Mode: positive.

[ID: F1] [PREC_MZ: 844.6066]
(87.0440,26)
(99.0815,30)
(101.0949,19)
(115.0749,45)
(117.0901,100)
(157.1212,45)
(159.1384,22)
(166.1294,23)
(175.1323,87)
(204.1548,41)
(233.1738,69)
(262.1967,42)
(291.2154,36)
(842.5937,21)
Small ions: 159.1384 C9H19O2+, 87.0440 C4H7O2+. Eluted at 8.6 min.

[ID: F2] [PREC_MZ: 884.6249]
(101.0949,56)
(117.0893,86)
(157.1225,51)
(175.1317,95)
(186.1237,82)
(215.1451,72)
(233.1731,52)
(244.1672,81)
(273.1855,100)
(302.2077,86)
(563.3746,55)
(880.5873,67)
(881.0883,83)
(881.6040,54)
Small ions: 157.1225 C9H17O2+. Eluted at 8.7 min.

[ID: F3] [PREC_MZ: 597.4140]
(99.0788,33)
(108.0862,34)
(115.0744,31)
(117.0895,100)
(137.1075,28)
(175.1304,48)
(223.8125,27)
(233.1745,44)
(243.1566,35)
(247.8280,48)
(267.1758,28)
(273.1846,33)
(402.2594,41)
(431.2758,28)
Small ions: 137.1075 C8H13N2+. Eluted at 8.7 min.

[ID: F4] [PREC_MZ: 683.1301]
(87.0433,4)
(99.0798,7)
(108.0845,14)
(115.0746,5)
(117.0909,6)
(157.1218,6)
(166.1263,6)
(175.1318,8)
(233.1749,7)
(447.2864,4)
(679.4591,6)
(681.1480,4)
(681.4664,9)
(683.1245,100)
Small ions: 157.1218 C9H17O2+, 117.0909 C6H13O2+, 87.0433 C4H7O2+. Eluted at 8.7 min.

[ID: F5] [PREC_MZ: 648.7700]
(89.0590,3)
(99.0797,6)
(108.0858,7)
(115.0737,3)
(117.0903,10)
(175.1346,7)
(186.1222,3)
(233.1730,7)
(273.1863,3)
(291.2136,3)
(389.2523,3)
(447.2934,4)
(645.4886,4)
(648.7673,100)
Small ions: 89.0590 C4H9O2+. Often a marker: 89.0590 (polyethylene glycol unit); isomers are possible. Eluted at 8.6 min.

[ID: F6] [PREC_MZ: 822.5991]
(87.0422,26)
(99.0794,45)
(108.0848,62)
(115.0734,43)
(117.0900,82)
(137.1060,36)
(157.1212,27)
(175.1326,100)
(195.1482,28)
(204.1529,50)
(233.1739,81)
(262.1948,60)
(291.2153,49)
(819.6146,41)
Best ion formula, uncertain: C47H85NO8P+. This scan alone may not settle the call. Eluted at 8.6 min.

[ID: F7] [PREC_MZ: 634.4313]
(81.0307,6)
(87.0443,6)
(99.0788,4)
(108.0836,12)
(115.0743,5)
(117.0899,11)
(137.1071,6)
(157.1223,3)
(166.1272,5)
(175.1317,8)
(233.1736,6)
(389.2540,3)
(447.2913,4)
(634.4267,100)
Small ions: 157.1223 C9H17O2+, 137.1071 C8H13N2+, 87.0443 C4H7O2+. Eluted at 8.6 min.

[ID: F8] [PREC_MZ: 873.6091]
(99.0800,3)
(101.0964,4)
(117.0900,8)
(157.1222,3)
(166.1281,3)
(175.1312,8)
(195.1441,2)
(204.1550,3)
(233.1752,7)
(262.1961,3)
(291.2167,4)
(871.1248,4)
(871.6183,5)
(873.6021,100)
Small ions: 157.1222 C9H17O2+, 101.0964 C6H13O+. Eluted at 8.8 min.

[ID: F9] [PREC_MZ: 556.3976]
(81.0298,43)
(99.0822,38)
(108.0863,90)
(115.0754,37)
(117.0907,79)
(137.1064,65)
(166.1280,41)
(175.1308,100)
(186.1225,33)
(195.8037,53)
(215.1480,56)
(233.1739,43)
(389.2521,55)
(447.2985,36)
Small ions: 137.1064 C8H13N2+, 117.0907 C6H13O2+, 115.0754 C6H11O2+. Eluted at 8.7 min.

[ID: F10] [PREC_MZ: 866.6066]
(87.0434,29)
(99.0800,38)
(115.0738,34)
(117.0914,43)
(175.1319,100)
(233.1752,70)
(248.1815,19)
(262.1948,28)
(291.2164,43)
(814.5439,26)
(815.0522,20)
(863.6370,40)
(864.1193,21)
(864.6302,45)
Small ions: 117.0914 C6H13O2+, 87.0434 C4H7O2+. Eluted at 8.5 min.

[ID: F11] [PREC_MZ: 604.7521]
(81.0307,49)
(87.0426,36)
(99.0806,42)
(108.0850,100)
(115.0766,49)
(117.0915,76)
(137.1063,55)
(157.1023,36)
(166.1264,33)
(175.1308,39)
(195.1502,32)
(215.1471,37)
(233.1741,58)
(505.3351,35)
Small ions: 117.0915 C6H13O2+, 99.0806 C6H11O+. Eluted at 8.7 min.

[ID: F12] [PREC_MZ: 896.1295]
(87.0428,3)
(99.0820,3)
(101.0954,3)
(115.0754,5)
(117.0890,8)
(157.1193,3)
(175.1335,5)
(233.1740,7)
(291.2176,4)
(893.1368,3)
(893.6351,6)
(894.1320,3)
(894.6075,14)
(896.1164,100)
Small ions: 115.0754 C6H11O2+. Eluted at 8.7 min.

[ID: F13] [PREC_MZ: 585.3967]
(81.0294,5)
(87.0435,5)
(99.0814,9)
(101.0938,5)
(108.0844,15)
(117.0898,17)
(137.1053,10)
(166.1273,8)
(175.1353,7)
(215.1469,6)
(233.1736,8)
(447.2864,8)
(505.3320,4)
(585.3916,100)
Small ions: 87.0435 C4H7O2+. Eluted at 8.6 min.

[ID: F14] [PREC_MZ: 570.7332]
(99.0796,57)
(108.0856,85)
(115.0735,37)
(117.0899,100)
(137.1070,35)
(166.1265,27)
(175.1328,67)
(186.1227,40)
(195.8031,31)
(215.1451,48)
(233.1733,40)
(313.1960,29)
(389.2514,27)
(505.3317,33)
Small ions: 137.1070 C8H13N2+. Eluted at 8.6 min.

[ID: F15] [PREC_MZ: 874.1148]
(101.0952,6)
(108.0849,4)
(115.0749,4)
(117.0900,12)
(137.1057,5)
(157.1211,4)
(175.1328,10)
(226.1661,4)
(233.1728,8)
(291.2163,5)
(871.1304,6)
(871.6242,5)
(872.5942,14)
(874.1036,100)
No annotation. Eluted at 8.7 min.

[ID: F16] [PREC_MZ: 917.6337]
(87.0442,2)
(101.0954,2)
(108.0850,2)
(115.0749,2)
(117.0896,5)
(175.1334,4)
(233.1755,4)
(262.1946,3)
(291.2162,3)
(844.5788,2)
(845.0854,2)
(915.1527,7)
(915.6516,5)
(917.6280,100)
Small ions: 87.0442 C4H7O2+. Eluted at 8.7 min.

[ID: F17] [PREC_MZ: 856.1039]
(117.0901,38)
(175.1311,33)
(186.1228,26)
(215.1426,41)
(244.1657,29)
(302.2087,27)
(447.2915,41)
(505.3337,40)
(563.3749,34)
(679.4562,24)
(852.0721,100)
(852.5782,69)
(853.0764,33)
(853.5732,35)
Unknown. Eluted at 8.5 min.

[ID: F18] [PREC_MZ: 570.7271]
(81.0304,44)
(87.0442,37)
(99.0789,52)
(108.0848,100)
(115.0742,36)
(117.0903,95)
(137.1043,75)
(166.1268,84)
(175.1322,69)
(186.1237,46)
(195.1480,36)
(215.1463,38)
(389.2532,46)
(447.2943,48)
Small ions: 87.0442 C4H7O2+. Eluted at 8.6 min.

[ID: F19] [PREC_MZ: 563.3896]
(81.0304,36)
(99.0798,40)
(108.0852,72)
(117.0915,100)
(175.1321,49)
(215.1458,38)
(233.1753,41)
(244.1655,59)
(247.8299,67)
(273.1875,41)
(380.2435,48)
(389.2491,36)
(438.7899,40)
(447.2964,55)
Small ions: 117.0915 C6H13O2+. Eluted at 8.7 min.

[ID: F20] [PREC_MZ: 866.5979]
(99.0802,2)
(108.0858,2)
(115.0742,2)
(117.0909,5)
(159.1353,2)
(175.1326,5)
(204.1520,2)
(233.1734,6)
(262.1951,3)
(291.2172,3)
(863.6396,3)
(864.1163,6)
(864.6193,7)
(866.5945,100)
Small ions: 117.0909 C6H13O2+, 99.0802 C6H11O+. Eluted at 8.5 min.

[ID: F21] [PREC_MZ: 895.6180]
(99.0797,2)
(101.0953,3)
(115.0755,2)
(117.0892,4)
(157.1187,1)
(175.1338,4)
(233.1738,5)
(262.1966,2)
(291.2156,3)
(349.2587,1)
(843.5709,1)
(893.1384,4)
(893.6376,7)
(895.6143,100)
Small ions: 115.0755 C6H11O2+. Eluted at 8.7 min.

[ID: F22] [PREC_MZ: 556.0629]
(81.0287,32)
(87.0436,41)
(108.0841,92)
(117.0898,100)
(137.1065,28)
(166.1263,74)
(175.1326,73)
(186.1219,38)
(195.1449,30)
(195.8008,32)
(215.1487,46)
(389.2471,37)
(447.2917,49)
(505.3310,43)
Small ions: 137.1065 C8H13N2+, 87.0436 C4H7O2+. Eluted at 8.6 min.

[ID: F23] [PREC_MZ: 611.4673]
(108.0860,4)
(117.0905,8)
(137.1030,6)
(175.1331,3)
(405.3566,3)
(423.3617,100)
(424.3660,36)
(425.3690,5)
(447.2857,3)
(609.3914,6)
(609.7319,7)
Best ion formula, uncertain: C39H63O5+. This scan alone may not settle the call. Eluted at 8.5 min.
Assigned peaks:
- 423.3617: C30H47O+
- 117.0905: C6H13O2+

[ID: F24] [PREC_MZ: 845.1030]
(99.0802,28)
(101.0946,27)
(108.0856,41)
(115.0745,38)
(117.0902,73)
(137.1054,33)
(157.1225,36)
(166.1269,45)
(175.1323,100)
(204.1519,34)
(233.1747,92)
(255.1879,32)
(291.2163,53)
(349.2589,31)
Small ions: 157.1225 C9H17O2+, 99.0802 C6H11O+. Eluted at 8.6 min.

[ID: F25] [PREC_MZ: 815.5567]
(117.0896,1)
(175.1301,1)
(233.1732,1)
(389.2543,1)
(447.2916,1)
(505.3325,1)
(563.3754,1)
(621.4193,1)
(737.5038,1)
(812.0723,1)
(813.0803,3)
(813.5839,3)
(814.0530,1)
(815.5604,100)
Best ion formula, uncertain: C42H82NNaO10P+. What was isolated is the M+1 isotope of that ion. Eluted at 8.5 min.

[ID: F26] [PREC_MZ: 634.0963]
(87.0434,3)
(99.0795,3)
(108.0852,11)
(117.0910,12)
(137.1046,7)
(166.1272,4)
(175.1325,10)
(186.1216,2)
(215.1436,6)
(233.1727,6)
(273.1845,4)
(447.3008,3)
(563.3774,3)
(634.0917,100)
Small ions: 117.0910 C6H13O2+, 87.0434 C4H7O2+. Eluted at 8.6 min.

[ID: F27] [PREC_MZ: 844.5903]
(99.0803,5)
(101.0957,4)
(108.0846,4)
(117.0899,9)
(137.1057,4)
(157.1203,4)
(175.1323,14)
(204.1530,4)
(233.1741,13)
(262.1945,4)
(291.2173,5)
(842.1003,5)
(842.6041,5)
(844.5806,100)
Small ions: 99.0803 C6H11O+. Eluted at 8.6 min.

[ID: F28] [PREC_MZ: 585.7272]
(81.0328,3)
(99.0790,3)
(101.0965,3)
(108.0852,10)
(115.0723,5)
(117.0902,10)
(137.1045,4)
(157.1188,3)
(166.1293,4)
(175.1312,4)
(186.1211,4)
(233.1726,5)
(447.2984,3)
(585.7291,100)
Small ions: 101.0965 C6H13O+. Eluted at 8.6 min.

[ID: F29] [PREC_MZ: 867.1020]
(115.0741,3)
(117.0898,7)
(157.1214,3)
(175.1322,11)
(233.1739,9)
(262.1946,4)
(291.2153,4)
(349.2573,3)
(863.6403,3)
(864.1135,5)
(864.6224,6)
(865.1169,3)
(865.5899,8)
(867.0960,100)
No confident match or formula. Eluted at 8.5 min.
